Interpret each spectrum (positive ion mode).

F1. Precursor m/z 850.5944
strong (>30%): 850.5933 [precursor] 184.0732 667.5278 848.5759 146.9813 [C2H5NaO4P+]
medium (5-30%): 86.0956 [C5H12N+] 665.5087 668.5370 666.5161 834.5995 779.5439 791.5172 [C43H77NaO9P+] 808.0052 185.0785
Which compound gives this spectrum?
Ion formula probably C46H86NNaO9P+. Class: Glycerophospholipids. tR 14.7 min.

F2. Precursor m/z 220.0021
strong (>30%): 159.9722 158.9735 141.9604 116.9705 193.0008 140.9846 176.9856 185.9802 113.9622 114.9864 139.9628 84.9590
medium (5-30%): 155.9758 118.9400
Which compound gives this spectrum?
Reads as inorganic or metal-containing ion. tR 15.0 min.

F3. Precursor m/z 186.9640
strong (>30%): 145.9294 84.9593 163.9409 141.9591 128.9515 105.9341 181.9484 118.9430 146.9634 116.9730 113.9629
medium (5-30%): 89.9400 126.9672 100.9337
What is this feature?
Reads as inorganic or metal-containing ion. tR 15.0 min.

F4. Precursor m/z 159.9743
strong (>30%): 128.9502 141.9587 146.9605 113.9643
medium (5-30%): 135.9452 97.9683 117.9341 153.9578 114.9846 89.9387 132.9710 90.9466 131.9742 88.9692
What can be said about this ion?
Reads as inorganic or metal-containing ion. tR 15.0 min.

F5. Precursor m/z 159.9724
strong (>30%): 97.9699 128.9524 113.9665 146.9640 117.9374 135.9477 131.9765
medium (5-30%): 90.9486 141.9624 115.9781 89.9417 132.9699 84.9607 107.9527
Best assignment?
Reads as inorganic or metal-containing ion. tR 15.0 min.

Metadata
Source: Homo sapiens
MS platform: maXis 4G
Study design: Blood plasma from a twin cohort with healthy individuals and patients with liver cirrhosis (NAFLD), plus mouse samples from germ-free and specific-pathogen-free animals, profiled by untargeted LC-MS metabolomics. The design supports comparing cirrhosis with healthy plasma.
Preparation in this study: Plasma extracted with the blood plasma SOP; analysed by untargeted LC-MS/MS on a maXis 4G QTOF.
Material: blood plasma
Clinical group: healthy
Title: Nobel twin study blood plasma
